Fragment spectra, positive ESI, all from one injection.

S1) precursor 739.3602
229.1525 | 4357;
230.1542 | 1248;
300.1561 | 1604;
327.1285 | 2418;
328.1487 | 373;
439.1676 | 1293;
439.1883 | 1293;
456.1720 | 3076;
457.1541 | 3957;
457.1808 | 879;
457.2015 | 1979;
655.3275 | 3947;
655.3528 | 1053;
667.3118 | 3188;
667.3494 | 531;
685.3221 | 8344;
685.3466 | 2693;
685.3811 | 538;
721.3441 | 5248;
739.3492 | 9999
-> No confident formula. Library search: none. It comes off at 12.3 min.

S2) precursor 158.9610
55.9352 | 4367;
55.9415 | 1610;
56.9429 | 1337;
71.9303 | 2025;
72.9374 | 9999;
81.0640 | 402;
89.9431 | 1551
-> Likely inorganic or metal-containing ion. It comes off at 12.5 min.

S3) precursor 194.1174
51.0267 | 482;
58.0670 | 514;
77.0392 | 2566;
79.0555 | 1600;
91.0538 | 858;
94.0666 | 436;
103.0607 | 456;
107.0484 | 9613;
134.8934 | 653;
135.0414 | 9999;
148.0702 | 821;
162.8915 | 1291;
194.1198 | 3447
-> Best ion formula, uncertain: C11H16NO2+. This ion alone may not settle the call. It comes off at 12.5 min.

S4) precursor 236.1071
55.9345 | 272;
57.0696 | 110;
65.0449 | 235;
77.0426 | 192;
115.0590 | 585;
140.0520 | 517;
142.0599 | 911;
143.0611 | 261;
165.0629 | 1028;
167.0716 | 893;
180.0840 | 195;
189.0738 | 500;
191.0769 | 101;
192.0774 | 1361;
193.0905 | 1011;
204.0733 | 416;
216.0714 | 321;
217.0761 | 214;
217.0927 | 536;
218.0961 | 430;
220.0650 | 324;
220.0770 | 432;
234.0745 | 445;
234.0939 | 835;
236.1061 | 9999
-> Best ion formula, uncertain: C16H14NO+. A better scan would help confirm this. It comes off at 12.2 min.

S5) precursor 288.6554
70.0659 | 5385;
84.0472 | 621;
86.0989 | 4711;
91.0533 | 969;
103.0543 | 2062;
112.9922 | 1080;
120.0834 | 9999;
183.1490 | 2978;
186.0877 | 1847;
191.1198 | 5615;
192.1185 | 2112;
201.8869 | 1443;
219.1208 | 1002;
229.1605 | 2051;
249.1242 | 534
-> Low-mass fragments fit 70.0659 C4H8N+. Often a marker: 70.0659 (proline immonium); isomers are possible. No confident formula. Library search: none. It comes off at 12.4 min.

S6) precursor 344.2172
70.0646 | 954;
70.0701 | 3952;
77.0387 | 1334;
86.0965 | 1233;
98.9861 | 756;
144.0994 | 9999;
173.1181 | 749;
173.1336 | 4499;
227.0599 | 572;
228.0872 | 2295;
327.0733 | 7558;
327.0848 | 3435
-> Best ion formula, uncertain: C16H30N3O5+. This ion alone may not settle the call. Much of the strong signal is not assigned to this ion. It comes off at 12.4 min.

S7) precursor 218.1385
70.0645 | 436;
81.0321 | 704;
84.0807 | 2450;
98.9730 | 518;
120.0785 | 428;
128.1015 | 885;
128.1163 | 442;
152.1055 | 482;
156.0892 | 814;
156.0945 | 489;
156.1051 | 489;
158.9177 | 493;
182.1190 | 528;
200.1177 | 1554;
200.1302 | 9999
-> The ion is C10H20NO4+. A better scan would help confirm this. It comes off at 12.5 min.

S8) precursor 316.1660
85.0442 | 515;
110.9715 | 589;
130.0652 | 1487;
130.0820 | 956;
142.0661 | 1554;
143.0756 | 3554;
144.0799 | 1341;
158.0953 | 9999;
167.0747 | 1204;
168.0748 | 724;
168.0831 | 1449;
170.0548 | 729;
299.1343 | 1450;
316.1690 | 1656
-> Best ion formula, uncertain: C17H22N3O3+. A better scan would help confirm this. It comes off at 12.2 min.

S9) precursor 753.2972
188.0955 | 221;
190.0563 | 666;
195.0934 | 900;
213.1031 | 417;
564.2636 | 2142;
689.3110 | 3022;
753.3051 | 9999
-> Formula candidates: C38H49N4O8S2+ (100% of fragment height). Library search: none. It comes off at 12.3 min.

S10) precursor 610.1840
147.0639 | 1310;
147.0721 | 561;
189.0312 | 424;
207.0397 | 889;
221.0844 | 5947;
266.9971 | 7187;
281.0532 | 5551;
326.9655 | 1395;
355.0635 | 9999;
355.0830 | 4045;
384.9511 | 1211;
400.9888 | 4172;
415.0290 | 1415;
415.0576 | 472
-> Likely siloxane background ion. It comes off at 12.4 min.

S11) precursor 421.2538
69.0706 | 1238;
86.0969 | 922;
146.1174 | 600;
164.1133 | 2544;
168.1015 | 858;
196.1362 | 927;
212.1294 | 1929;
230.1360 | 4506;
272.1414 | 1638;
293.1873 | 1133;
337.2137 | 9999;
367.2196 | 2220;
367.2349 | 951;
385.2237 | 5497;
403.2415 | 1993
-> Low-mass fragments fit 86.0969 C5H12N+, 69.0706 C5H9+. No confident formula. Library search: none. It comes off at 12.4 min.

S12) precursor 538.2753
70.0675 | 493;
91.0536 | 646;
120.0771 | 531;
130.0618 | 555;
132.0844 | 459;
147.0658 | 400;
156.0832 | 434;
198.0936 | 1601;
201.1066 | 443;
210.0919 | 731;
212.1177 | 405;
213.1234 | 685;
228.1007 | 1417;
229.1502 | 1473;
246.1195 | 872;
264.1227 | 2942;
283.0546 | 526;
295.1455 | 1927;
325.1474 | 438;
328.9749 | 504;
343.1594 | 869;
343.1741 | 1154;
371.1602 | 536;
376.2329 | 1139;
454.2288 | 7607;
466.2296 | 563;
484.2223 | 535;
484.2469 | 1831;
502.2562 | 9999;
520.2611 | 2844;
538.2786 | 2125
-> Neutral losses: 2 H2O to 502.2562, 3 H2O to 484.2469. Low-mass fragments fit 91.0536 C7H7+. No confident formula. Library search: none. It comes off at 12.4 min.

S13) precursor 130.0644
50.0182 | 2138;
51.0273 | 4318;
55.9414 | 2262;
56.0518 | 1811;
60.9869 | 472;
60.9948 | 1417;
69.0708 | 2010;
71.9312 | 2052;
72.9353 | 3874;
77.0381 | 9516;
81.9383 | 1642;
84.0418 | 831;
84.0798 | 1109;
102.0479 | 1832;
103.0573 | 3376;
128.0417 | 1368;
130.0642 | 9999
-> Best ion formula, uncertain: C9H8N+. The call may need more than this one scan. Much of the strong signal is not assigned to this ion. It comes off at 12.4 min.

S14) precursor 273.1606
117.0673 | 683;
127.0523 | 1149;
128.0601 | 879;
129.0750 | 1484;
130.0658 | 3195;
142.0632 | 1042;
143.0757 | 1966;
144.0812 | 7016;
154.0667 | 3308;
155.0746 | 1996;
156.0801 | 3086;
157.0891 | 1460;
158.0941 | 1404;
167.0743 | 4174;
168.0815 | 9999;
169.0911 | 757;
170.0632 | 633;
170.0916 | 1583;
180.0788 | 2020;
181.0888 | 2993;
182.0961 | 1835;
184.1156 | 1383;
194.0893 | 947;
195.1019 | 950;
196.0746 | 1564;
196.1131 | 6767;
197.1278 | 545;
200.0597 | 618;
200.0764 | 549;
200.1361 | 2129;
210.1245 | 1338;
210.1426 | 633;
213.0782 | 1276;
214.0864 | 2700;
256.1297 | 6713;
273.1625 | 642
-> Low-mass fragments fit 144.0812 C10H10N+, 130.0658 C9H8N+. Often a marker: 130.0658 (indole methylene); isomers are possible. Formula candidates: C16H21N2O2+ (46% of fragment height). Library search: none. It comes off at 12.4 min.

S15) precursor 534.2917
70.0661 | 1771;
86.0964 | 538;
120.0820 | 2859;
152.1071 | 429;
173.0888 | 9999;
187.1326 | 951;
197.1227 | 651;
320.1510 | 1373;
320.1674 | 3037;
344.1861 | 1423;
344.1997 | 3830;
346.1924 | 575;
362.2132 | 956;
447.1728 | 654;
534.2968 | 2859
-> The ion is C26H40N5O7+. A better scan would help confirm this. It comes off at 12.3 min.

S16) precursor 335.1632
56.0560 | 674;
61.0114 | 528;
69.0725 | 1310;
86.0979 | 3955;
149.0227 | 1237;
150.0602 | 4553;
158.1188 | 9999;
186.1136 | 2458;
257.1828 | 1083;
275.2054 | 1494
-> Best ion formula, uncertain: C14H27N2O5S+. It comes off at 12.4 min.
Peak formulas, by exact mass: m/z 61.0114 C2H5S+; m/z 149.0227 C8H5O3+; m/z 158.1188 C8H16NO2+; m/z 186.1136 C9H16NO3+

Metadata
Source given for the study: vinegar
Mass spectrometer: Agilent 5977B,  TripleTOF5600
Sample metadata: material: commercial vinegar
Data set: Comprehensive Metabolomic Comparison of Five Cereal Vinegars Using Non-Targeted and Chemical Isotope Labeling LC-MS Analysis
Tags: GC-MS, LC-MS
